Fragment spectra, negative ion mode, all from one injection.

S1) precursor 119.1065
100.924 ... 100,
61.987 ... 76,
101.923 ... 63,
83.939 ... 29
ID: Reads as inorganic or metal-containing ion. This scan alone may not settle the call. (p = 0.77) The spectrum may be mixed. RT = 31.6 min Energy setting: 21.5.

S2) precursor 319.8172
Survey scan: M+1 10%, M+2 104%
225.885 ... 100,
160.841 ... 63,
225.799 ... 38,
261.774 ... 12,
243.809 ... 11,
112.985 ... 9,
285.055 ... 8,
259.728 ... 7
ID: Reads as inorganic or metal-containing ion. (p = 0.80). RT = 31.6 min Energy setting: 21.5.

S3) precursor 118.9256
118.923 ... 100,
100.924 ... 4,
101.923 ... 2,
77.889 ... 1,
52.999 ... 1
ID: Reads as inorganic or metal-containing ion. (p = 0.65) The spectrum may be mixed. RT = 31.6 min Energy setting: 21.5.

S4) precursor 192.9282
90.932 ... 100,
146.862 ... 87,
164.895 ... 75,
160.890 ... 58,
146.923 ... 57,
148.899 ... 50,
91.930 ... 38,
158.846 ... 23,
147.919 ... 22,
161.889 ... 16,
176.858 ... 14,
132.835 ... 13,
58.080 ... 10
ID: Reads as inorganic or metal-containing ion. (p = 0.80) The spectrum may be mixed. RT = 31.6 min Energy setting: 21.5.

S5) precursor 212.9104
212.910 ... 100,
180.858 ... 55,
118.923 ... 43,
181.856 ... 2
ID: Reads as inorganic or metal-containing ion. (p = 0.80). RT = 31.6 min Energy setting: 21.5.

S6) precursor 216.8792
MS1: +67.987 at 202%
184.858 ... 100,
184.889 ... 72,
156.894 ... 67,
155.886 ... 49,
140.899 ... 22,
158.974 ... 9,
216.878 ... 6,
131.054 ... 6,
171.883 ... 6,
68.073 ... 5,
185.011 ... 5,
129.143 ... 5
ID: Reads as inorganic or metal-containing ion. (p = 0.80). RT = 31.6 min Energy setting: 21.5.

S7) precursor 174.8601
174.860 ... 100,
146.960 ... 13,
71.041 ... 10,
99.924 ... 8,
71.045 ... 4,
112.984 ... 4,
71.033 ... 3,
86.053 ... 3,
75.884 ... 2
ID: Reads as inorganic or metal-containing ion. This scan alone may not settle the call. (p = 0.78). RT = 31.6 min Energy setting: 21.5.

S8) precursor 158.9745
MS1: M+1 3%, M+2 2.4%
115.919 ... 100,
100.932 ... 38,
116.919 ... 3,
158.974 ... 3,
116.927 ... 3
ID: Reads as inorganic or metal-containing ion. (p = 0.80). RT = 31.7 min Energy setting: 21.5.

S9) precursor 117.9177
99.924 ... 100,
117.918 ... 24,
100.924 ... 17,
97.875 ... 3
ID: Reads as inorganic or metal-containing ion. This scan alone may not settle the call. (p = 0.78) The spectrum may be mixed. RT = 31.7 min Energy setting: 21.5.

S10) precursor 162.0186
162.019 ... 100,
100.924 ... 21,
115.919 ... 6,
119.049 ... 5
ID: Reads as inorganic or metal-containing ion. This scan alone may not settle the call. (p = 0.78). RT = 31.7 min Energy setting: 21.5.

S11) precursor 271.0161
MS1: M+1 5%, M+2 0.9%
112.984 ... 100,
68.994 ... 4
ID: Reads as inorganic or metal-containing ion. (p = 0.80). RT = 31.7 min Energy setting: 21.5.

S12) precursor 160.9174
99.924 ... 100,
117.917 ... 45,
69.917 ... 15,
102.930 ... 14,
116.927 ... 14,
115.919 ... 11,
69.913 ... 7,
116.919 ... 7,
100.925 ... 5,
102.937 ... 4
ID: Reads as inorganic or metal-containing ion. (p = 0.80) The spectrum may be mixed. RT = 31.7 min Energy setting: 21.5.

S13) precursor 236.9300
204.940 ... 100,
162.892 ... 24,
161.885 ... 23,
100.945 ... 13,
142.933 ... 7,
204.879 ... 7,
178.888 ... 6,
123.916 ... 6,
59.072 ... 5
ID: Reads as inorganic or metal-containing ion. (p = 0.80). RT = 31.7 min Energy setting: 21.5.

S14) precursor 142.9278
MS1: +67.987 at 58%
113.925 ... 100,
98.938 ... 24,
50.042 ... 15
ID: Reads as inorganic or metal-containing ion. This scan alone may not settle the call. (p = 0.78). RT = 31.7 min Energy setting: 21.5.

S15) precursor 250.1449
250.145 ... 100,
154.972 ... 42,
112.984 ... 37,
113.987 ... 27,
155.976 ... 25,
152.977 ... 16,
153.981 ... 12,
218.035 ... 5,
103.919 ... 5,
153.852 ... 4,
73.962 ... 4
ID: Reads as inorganic or metal-containing ion. (p = 0.80) The spectrum may be mixed. RT = 31.7 min Energy setting: 21.5.

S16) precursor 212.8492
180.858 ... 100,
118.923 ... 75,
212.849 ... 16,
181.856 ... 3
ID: Reads as inorganic or metal-containing ion. (p = 0.80) The spectrum may be mixed. RT = 31.7 min Energy setting: 21.5.

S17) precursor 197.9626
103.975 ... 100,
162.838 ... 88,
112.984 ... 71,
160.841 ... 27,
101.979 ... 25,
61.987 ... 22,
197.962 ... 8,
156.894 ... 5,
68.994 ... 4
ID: Reads as inorganic or metal-containing ion. (p = 0.80) The spectrum may be mixed. RT = 31.7 min Energy setting: 21.5.

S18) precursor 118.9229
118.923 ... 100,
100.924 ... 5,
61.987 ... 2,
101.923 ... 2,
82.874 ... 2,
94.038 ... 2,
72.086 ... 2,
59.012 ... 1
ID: Reads as inorganic or metal-containing ion. (p = 0.65). RT = 31.7 min Energy setting: 21.5.

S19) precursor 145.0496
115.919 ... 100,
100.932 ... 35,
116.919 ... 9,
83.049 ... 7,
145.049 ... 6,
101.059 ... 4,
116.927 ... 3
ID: Reads as inorganic or metal-containing ion. (p = 0.80) The spectrum may be mixed. RT = 31.7 min Energy setting: 21.5.

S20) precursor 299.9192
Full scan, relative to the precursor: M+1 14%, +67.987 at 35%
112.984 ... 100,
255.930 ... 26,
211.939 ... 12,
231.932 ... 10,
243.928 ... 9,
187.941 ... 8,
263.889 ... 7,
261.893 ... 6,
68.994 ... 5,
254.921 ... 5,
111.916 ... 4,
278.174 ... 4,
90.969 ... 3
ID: Reads as inorganic or metal-containing ion. (p = 0.80). RT = 31.7 min Energy setting: 21.5.

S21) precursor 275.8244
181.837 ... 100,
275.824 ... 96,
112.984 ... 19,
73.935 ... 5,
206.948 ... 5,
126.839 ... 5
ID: Reads as inorganic or metal-containing ion. (p = 0.65). RT = 31.7 min Energy setting: 21.5.

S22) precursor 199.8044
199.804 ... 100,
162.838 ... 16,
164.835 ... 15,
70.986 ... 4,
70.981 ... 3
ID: Reads as inorganic or metal-containing ion. (p = 0.80). RT = 31.7 min Energy setting: 21.5.

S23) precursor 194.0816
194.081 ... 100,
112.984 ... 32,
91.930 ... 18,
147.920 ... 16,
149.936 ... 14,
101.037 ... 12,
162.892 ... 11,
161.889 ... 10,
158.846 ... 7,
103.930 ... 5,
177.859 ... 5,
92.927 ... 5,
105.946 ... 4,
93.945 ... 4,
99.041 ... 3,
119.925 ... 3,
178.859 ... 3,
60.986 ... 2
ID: Reads as inorganic or metal-containing ion. This scan alone may not settle the call. (p = 0.78) The spectrum may be mixed. RT = 31.7 min Energy setting: 21.5.

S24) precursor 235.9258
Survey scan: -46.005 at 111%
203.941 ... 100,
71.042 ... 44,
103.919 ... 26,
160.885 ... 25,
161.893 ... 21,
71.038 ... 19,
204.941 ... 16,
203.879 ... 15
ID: Reads as inorganic or metal-containing ion. (p = 0.80). RT = 31.7 min Energy setting: 21.5.

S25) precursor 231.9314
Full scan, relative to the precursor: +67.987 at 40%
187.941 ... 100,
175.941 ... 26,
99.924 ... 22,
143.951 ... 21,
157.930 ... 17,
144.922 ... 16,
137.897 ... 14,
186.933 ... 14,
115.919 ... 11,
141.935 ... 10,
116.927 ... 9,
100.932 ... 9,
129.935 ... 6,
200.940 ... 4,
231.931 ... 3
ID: Reads as inorganic or metal-containing ion. (p = 0.80). RT = 31.7 min Energy setting: 21.5.

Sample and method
Sample origin: Solanum lycopersicum
Acquired on: Thermo Q Exactive Plus Orbitrap
Sample: method: C30 reversed phase, negative mode; material: roots; extract: isopropanol/chloroform/methanol lipid extraction; treatment: control (no waterlogging); strain: Moneymaker; chromatography: Reversed phase; Thermo Accucore C30 (150 x 2.1mm,2.6um)
Data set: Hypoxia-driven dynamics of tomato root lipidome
